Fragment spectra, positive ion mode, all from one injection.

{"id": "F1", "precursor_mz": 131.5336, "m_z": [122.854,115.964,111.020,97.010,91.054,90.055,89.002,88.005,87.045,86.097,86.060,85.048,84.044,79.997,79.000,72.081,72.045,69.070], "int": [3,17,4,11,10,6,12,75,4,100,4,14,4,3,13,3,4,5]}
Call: Formula: undetermined. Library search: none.

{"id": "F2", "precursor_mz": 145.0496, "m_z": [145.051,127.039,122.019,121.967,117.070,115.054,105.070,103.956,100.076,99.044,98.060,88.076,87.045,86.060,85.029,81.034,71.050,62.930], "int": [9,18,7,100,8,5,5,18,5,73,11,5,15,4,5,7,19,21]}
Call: Composition C6H9O4+; not identified further.

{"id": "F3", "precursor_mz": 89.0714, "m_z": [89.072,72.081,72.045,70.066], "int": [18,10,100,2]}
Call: C3H9N2O+; most likely C3H8N2O as [M+H]+. No structure assigned. Estimated probability 0.85.
Assigned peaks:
  72.045 = C3H6NO+ (NH3 lost)
  89.072 = precursor
Chance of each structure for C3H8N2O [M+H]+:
  0.07 1,1-Dimethylurea, CN(C)C(N)=O
  0.04 alaninamide, CC(N)C(N)=O
  0.03 beta-alaninamide, NCCC(N)=O
  0.86 something else

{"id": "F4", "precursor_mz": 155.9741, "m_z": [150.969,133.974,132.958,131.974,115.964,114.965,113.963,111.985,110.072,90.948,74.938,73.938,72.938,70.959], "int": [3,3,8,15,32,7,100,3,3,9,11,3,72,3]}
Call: Reads as inorganic or metal-containing ion. Estimated probability 0.80.

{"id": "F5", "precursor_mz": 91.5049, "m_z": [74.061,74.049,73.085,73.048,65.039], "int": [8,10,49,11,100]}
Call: Formula: undetermined. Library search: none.

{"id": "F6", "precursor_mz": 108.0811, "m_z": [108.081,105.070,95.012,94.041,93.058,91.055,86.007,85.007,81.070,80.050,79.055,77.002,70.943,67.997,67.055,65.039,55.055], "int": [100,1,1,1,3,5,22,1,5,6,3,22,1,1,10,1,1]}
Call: Tentative composition C7H10N+. This spectrum alone may not be enough to confirm it.

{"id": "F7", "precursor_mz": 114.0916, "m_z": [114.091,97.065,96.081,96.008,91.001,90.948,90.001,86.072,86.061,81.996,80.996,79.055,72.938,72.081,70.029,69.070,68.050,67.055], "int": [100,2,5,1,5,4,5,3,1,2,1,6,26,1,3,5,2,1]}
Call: Tentatively Caprolactam, OC1=NCCCCC1 (C6H11NO, [M+H]+).

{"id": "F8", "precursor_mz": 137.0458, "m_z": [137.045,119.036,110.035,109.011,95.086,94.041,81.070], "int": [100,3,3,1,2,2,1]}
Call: Tentatively Hypoxanthine, Oc1ncnc2nc[nH]c12 (C5H4N4O, [M+H]+). Estimated probability 0.68.
Assigned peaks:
  94.041 = C4H4N3+ (HNCO lost)
  110.035 = C4H4N3O+ (HCN lost)
  119.036 = C5H3N4+ (H2O lost)
  137.045 = precursor
Chance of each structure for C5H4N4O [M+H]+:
  0.68 Hypoxanthine, Oc1ncnc2nc[nH]c12
  0.07 Allopurinol, Oc1ncnc2n[nH]cc12
  0.25 something else

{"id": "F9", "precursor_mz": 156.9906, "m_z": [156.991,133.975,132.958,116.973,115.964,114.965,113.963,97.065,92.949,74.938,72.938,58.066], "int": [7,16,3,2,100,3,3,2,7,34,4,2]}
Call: Reads as inorganic or metal-containing ion. Estimated probability 0.80.

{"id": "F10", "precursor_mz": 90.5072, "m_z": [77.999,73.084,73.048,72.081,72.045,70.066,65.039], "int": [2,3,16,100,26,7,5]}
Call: Formula: undetermined. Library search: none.

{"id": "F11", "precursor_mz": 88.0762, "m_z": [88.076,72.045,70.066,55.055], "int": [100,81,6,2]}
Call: C4H10NO+; most likely C4H9NO as [M+H]+. No structure assigned. Estimated probability 0.76.
Assigned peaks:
  70.066 = C4H8N+ (H2O lost)
  72.045 = C3H6NO+ (CH4 lost)
  88.076 = precursor
Chance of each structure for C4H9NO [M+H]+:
  0.34 Dimethylacetamide, CC(=O)N(C)C
  0.14 Butyramide, CCCC(N)=O
  0.11 Isobutyramide, CC(C)C(N)=O
  0.04 3-aminobut-3-en-1-ol, C=C(N)CCO
  0.04 3-iminobutan-1-ol, CC(=N)CCO
  0.33 something else

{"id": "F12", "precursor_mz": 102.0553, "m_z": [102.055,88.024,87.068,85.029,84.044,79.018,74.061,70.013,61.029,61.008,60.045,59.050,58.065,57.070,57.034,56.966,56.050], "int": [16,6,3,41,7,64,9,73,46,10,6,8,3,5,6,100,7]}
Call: Tentative composition C4H8NO2+. Some main peaks are unassigned, so the spectrum may be mixed.

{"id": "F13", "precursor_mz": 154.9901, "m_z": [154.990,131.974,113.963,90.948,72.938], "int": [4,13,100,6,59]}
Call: Reads as inorganic or metal-containing ion. Estimated probability 0.80.

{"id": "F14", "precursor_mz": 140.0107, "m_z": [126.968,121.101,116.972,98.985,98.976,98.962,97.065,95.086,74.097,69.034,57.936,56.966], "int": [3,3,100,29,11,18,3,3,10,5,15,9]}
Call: Formula: undetermined. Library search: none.

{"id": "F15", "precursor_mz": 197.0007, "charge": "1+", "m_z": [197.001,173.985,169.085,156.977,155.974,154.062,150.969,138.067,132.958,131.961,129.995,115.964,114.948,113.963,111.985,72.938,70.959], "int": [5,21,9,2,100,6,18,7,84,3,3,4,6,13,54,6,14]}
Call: Reads as inorganic or metal-containing ion. Estimated probability 0.80.

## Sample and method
Study organism: Rattus norvegicus
MS platform: Thermo Q Exactive HF-X Orbitrap
Preparation in this study: Cells washed with PBS, quenched in methanol, extracted with methanol:water 4:1 by freeze-thaw, reconstituted in methanol:water 7:3. HSS T3 reversed-phase UPLC, Q Exactive HF-X, positive and negative ESI, full scan m/z 75-1000 with data-dependent MS2.
Sample: method: positive ion mode, reversed phase HSS T3; material: Rat H9C2 cell line; chromatography: Reversed phase; ACQUITY UPLC HSS T3 (100 x 2.1mm,1.8um)
Dataset: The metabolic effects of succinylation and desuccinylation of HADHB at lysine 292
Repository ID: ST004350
